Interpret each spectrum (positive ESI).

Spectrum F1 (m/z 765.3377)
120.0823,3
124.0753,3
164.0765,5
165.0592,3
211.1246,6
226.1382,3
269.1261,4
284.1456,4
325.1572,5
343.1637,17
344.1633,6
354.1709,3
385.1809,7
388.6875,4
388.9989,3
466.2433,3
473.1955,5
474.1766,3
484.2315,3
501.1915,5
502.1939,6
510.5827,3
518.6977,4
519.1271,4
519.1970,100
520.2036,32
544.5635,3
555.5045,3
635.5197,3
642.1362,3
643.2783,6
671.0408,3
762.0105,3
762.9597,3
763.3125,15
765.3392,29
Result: Tentative composition C42H50N2NaO10+. Confidence 0.58. RT 3.4 min.
Candidates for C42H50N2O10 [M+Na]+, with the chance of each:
- COc1ccc2c(ccn2CCCNC(=O)CC(c2cc(OC)c(OC)c(OC)c2)c2c(O)cc3c(c2O)C(=O)OC(C)CCCC(=O)CCCC=C3)c1, p=0.23
- COc1ccc2[nH]cc(CCCNC(=O)CC(c3cc(OC)c(OC)c(OC)c3)c3c(O)cc4c(c3O)C(=O)OC(C)CCCC(=O)CCCC=C4)c2c1 (in silico), p=0.04
- none of these, p=0.73
Assigned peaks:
- 211.1246: C14H15N2+
- 269.1261: C14H18N2NaO2+
- 765.3392: C42H50N2NaO10+ (precursor)

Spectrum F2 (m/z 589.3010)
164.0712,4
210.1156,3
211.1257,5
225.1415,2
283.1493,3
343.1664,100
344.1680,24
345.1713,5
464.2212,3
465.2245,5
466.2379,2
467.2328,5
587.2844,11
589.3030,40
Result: [M+H]+ of C33H40N4O6; best candidate, uncertain: C=CC1=C(C)C(CC2=NC(=Cc3[nH]c(CC4NC(=O)C(C)=C4CC)c(C)c3CCC(=O)O)C(CCC(=O)O)=C2C)NC1=O. Likely class: Tetrapyrroles and derivatives. Confidence 0.58. RT 3.6 min.
Candidates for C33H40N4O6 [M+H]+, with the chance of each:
- C=CC1=C(C)C(CC2=NC(=Cc3[nH]c(CC4NC(=O)C(C)=C4CC)c(C)c3CCC(=O)O)C(CCC(=O)O)=C2C)NC1=O, p=0.58
- none of these, p=0.42
Assigned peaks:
- 343.1664: C19H23N2O4+
- 465.2245: C28H33O6+
- 589.3030: C33H41N4O6+ (precursor)

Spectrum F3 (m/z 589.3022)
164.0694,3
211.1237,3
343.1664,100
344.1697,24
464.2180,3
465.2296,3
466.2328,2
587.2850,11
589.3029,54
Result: [M+H]+ of C33H40N4O6; best candidate, uncertain: C=CC1=C(C)C(CC2=NC(=Cc3[nH]c(CC4NC(=O)C(C)=C4CC)c(C)c3CCC(=O)O)C(CCC(=O)O)=C2C)NC1=O. Likely class: Tetrapyrroles and derivatives. Confidence 0.59. RT 3.6 min.
Candidates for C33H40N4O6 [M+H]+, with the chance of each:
- C=CC1=C(C)C(CC2=NC(=Cc3[nH]c(CC4NC(=O)C(C)=C4CC)c(C)c3CCC(=O)O)C(CCC(=O)O)=C2C)NC1=O, p=0.59
- none of these, p=0.41
Assigned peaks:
- 343.1664: C19H23N2O4+
- 589.3029: C33H41N4O6+ (precursor)

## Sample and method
Species: Homo sapiens
Acquired on: impact
Study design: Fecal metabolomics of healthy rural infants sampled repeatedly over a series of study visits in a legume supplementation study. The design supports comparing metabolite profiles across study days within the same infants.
Sample metadata: time: day 0; method: C18 reverse phase, ESI positive, Maxis Impact HD; clinical group: healthy; extract: ethanol-water (9:1); material: feces
Data set: Malawi Legume Study
MassIVE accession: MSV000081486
